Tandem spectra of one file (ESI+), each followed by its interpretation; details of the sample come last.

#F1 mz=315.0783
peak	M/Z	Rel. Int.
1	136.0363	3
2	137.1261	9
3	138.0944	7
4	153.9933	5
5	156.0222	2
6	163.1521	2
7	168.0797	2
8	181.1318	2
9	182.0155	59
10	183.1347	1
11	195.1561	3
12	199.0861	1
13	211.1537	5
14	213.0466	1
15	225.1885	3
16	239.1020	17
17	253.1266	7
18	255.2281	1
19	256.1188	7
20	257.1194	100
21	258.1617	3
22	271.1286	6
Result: Tentative composition C10H16N2NaO8+. This scan alone may not settle the call. Much of the strong signal is not assigned to this ion. Retention time: 2.2 min.

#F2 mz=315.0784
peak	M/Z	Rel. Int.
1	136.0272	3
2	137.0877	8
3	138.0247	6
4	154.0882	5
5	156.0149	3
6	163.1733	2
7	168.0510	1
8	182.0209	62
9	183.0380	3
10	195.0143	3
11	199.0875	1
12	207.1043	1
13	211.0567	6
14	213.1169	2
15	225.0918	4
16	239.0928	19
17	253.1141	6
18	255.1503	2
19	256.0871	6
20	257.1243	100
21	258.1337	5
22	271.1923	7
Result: Tentative composition C10H16N2NaO8+. This scan alone may not settle the call. Much of the strong signal is not assigned to this ion. Retention time: 2.2 min.

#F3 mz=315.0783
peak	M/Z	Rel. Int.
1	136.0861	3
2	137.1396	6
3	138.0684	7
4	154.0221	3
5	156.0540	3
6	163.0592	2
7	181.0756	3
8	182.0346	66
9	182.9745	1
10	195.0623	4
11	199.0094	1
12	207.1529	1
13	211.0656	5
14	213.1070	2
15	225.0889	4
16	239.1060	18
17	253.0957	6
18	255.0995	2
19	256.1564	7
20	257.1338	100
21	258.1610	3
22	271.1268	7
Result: Tentative composition C10H16N2NaO8+. This scan alone may not settle the call. Much of the strong signal is not assigned to this ion. Retention time: 2.2 min.

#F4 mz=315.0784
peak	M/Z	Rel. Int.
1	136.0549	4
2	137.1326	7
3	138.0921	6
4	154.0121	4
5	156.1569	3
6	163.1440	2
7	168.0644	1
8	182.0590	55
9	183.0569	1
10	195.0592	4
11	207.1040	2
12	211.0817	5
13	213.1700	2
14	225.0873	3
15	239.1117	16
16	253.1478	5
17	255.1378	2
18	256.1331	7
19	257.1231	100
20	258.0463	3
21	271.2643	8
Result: Tentative composition C10H16N2NaO8+. This scan alone may not settle the call. Much of the strong signal is not assigned to this ion. Retention time: 2.2 min.

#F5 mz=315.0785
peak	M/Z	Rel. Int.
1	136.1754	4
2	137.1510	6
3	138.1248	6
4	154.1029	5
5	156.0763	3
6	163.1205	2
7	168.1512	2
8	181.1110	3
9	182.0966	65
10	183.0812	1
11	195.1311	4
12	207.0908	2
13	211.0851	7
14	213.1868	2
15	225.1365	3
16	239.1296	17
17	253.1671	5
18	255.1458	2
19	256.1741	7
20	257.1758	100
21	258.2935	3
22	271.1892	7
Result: Tentative composition C10H16N2NaO8+. This scan alone may not settle the call. Much of the strong signal is not assigned to this ion. Retention time: 2.3 min.

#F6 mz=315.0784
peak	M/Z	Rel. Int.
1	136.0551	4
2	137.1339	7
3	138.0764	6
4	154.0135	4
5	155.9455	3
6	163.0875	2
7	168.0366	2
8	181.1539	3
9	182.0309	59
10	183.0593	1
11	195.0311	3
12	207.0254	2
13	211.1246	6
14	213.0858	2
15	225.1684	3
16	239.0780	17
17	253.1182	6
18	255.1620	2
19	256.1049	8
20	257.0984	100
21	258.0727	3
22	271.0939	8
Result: Tentative composition C10H16N2NaO8+. This scan alone may not settle the call. Much of the strong signal is not assigned to this ion. Retention time: 2.3 min.

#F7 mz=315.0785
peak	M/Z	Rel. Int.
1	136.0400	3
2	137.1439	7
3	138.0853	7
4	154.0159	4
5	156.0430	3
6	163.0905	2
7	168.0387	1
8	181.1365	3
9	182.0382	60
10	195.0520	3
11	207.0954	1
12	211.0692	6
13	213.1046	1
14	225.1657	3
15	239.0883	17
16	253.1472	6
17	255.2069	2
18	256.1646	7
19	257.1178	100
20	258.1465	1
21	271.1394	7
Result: Tentative composition C10H16N2NaO8+. This scan alone may not settle the call. Much of the strong signal is not assigned to this ion. Retention time: 2.3 min.

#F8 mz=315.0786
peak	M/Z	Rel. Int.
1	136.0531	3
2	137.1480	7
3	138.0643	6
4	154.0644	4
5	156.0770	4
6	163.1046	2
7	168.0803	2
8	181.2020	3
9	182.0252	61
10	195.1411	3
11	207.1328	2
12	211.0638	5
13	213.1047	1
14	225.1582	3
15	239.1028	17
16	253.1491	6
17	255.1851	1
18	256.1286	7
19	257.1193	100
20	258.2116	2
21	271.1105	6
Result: Ion formula C10H16N2NaO8+; adduct and structure open. This scan alone may not settle the call. Much of the strong signal is not assigned to this ion. Retention time: 2.3 min.

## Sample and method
Species: Homo sapiens
Instrument: LTQ Orbitrap Velos (Thermo Scientific)
Sample metadata: material: maternal plasma
Dataset: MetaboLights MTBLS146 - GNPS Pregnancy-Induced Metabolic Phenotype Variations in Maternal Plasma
